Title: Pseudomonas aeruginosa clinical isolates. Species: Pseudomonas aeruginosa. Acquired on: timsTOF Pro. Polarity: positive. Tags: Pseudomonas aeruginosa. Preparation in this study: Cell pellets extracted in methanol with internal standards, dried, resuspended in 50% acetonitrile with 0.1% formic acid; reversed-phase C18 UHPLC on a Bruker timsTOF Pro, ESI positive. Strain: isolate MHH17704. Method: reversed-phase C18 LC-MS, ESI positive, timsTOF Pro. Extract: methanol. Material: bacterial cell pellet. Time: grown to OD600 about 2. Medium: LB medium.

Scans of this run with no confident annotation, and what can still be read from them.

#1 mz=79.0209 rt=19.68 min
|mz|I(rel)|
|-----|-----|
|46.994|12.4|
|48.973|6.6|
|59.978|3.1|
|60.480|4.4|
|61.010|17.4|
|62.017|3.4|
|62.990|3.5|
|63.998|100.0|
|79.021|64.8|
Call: [M+H]+ of C2H6OS, probably Dimethyl sulfoxide, C[S+](C)[O-]. (p = 0.78).
Candidates for C2H6OS [M+H]+, with the chance of each: Dimethyl sulfoxide, C[S+](C)[O-]: 0.78; other: 0.22

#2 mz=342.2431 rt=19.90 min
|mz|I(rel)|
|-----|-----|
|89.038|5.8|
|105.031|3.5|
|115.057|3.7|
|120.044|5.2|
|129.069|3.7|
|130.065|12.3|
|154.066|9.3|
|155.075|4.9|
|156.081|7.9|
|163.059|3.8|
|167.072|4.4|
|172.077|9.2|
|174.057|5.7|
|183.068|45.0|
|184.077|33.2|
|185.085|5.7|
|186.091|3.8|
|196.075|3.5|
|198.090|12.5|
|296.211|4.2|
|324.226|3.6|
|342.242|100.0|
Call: Ranked ion formulas (unconfirmed): C22H32NO2+ (score 0.57, explains 37%). Top candidate: [M+H]+ of C22H31NO2. Low-mass fragments fit 156.081 C11H10N+, 130.065 C9H8N+, 129.069 C10H9+. Often a marker: 130.065 (indole methylene); isomers are possible.

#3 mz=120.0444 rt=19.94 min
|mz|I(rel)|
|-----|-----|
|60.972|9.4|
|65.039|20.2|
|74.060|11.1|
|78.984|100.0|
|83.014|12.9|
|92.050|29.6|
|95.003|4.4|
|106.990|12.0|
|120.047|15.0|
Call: Likely formula C7H5NO ([M+H]+, ion C7H6NO+). Much of the strong signal is not assigned to this ion.

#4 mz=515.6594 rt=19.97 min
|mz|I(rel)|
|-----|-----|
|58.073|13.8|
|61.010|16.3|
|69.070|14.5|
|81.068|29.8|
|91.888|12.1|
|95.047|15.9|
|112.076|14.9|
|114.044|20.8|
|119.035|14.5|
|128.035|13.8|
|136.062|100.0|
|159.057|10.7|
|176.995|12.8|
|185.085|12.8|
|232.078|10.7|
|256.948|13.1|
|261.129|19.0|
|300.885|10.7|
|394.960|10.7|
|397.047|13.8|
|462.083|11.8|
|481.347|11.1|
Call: Low-mass fragments fit 136.062 C5H6N5+, 112.076 C6H10NO+, 69.070 C5H9+. Often a marker: 136.062 (protonated adenine); isomers are possible.

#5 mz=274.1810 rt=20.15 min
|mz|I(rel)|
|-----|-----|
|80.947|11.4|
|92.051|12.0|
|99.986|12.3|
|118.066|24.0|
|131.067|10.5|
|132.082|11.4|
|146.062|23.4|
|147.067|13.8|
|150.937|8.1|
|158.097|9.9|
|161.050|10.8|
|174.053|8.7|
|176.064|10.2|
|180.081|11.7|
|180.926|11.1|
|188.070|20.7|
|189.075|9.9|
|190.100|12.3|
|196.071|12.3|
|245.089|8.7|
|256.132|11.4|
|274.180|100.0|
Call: Tentative composition C17H24NO2+. This scan alone may not settle the call.

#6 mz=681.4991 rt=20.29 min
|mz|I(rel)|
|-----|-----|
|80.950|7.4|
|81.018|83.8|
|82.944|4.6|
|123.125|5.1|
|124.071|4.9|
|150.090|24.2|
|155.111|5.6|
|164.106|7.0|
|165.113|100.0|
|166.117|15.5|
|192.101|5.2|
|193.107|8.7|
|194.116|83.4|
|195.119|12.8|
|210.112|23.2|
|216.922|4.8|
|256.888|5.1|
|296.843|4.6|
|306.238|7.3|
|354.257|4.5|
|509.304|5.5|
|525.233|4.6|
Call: Tentative composition C36H70N2NaO8+. This ion alone may not settle the call. (p = 0.55)

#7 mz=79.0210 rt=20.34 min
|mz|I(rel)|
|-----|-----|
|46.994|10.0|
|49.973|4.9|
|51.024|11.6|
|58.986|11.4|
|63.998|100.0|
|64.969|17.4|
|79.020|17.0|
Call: [M+H]+ of C2H6OS, probably Dimethyl sulfoxide, C[S+](C)[O-]. This scan alone may not settle the call. (p = 0.73).
Candidates for C2H6OS [M+H]+, with the chance of each: Dimethyl sulfoxide, C[S+](C)[O-]: 0.73; other: 0.27

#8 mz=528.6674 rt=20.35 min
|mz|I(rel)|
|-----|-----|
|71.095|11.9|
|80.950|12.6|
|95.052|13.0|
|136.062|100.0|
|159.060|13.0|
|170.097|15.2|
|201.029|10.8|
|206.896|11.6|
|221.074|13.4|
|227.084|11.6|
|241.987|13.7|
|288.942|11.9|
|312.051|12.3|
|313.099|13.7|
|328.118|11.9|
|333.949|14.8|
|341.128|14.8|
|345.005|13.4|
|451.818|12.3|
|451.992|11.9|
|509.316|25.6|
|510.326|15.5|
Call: Low-mass fragments fit 170.097 C12H12N+, 136.062 C5H6N5+. Often a marker: 136.062 (protonated adenine); isomers are possible.

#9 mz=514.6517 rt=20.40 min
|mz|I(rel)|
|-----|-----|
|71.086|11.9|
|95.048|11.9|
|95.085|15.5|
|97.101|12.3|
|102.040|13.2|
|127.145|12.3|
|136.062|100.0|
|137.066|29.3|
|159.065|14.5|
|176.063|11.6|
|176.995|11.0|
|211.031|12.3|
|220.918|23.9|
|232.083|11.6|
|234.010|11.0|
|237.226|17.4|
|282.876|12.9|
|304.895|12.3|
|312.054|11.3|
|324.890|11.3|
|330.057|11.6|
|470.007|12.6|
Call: Low-mass fragments fit 136.062 C5H6N5+, 97.101 C7H13+, 71.086 C5H11+. Often a marker: 136.062 (protonated adenine); isomers are possible.

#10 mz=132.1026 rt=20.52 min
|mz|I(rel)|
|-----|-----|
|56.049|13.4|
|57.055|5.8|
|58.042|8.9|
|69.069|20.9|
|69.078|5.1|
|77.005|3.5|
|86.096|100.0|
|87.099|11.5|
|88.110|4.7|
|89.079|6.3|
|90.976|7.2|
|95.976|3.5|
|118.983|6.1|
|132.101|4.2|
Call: Neutral losses: CH2O2 to 86.096. Low-mass fragments fit 86.096 C5H12N+, 56.049 C3H6N+. Often a marker: 86.096 (leucine or isoleucine immonium); isomers are possible.

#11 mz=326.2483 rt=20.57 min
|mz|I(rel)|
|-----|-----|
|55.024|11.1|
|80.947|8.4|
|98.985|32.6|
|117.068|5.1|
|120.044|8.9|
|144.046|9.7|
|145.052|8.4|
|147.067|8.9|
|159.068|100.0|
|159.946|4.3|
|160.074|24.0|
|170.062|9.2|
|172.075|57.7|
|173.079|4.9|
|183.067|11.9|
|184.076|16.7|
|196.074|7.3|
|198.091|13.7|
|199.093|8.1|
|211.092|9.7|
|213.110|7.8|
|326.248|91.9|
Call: Likely formula C22H31NO ([M+H]+, ion C22H32NO+). Class: Quinolines and derivatives. (p = 0.72)

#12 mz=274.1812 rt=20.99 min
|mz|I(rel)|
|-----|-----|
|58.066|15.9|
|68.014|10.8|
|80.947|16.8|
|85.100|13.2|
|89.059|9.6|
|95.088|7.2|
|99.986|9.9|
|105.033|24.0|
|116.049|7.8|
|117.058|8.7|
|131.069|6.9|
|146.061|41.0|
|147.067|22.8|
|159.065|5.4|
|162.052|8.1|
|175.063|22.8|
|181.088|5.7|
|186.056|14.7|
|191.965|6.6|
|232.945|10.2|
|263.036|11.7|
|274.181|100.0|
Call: Low-mass fragments fit 116.049 C8H6N+, 89.059 C4H9O2+. Often a marker: 89.059 (polyethylene glycol unit); isomers are possible.

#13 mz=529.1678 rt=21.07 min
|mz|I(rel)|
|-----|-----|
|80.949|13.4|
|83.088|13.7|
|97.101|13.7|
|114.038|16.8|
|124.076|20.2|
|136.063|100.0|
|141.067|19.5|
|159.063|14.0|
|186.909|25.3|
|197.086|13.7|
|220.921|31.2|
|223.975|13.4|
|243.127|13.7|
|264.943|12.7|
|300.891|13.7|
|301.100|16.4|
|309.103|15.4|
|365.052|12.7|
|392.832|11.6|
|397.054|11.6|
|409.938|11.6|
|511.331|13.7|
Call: Low-mass fragments fit 124.076 C7H10NO+, 97.101 C7H13+.

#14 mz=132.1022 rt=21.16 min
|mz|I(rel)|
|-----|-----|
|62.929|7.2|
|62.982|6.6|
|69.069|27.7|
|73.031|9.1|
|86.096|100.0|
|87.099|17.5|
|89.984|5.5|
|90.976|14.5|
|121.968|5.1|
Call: Tentative composition C6H14NO2+. This spectrum alone may not be enough to confirm it. (p = 0.67).
Candidates for C6H13NO2 [M+H]+, with the chance of each: Isoleucine, CCC(C)C(N)C(=O)O: 0.18; Leucine, CC(C)CC(N)C(=O)O: 0.05; Norleucine, CCCCC(N)C(=O)O: 0.04; other: 0.73

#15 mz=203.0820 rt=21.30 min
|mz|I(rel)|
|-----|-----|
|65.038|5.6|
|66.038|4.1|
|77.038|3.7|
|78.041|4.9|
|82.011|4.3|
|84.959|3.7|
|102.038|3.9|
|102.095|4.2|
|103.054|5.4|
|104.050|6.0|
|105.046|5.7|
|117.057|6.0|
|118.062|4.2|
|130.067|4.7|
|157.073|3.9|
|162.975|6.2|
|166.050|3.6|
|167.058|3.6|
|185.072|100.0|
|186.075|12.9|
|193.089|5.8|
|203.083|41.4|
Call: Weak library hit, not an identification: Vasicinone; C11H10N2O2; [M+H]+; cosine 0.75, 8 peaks. Ranked ion formulas (unconfirmed): C11H11N2O2+ (score 0.77, explains 41%). Top candidate: [M+H]+ of C11H10N2O2. Neutral losses: H2O to 185.072. Low-mass fragments fit 104.050 C7H6N+, 103.054 C8H7+, 65.038 C5H5+.

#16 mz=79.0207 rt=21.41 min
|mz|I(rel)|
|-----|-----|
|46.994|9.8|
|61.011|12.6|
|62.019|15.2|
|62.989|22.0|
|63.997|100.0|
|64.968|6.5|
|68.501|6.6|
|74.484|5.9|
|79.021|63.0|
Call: Fragments: 62.989 CH3OS+, 61.011 C2H5S+, 46.994 CH3S+. [M+H]+ of C2H6OS, probably Dimethyl sulfoxide, C[S+](C)[O-]. (p = 0.78).
Candidates for C2H6OS [M+H]+, with the chance of each: Dimethyl sulfoxide, C[S+](C)[O-]: 0.78; other: 0.22

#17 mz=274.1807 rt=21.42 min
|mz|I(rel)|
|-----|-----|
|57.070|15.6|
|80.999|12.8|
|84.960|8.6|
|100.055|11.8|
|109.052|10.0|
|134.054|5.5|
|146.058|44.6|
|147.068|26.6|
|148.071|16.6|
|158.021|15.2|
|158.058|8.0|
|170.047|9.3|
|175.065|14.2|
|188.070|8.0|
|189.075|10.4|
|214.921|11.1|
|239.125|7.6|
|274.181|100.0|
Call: Tentative composition C17H24NO2+.

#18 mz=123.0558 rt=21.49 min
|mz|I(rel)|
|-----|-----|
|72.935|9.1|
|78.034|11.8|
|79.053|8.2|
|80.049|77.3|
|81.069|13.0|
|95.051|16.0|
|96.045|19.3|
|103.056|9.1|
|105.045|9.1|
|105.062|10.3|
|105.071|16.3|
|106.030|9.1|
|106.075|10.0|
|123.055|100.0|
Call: Tentative composition C6H7N2O+. This spectrum alone may not be enough to confirm it. (p = 0.71).
Candidates for C6H6N2O [M+H]+, with the chance of each: Nicotinamide, NC(=O)c1cccnc1: 0.50; Isonicotinamide, NC(=O)c1ccncc1: 0.03; other: 0.47

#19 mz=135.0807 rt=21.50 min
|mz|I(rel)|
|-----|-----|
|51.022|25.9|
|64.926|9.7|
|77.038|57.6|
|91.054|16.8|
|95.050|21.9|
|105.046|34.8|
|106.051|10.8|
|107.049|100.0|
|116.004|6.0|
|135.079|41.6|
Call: Tentative composition C9H11O+. This spectrum alone may not be enough to confirm it. (p = 0.76)

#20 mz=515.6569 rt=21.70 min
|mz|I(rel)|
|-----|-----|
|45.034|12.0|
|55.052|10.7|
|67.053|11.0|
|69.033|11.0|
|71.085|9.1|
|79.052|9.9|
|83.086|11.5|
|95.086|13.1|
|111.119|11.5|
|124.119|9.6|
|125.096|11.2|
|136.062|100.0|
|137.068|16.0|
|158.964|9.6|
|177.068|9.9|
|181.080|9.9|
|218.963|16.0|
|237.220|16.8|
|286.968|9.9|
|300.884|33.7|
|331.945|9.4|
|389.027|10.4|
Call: Low-mass fragments fit 136.062 C5H6N5+, 83.086 C6H11+, 45.034 C2H5O+. Often a marker: 136.062 (protonated adenine); isomers are possible.

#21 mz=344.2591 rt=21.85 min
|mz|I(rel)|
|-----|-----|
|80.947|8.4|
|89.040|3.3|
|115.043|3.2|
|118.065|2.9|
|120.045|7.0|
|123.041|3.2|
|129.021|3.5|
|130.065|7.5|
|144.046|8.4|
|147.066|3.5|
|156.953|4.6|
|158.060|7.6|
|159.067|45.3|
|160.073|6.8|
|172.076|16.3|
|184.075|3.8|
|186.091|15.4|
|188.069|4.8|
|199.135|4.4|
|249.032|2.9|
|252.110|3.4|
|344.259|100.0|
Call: Tentative composition C22H34NO2+. Class: Quinolines and derivatives. (p = 0.58)

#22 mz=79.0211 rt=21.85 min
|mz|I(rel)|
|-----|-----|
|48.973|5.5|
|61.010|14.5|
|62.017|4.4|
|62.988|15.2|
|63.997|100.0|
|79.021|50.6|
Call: Likely Dimethyl sulfoxide, C[S+](C)[O-] or a close isomer (C2H6OS, [M+H]+). (p = 0.83).
Candidates for C2H6OS [M+H]+, with the chance of each: Dimethyl sulfoxide, C[S+](C)[O-]: 0.45; other: 0.55
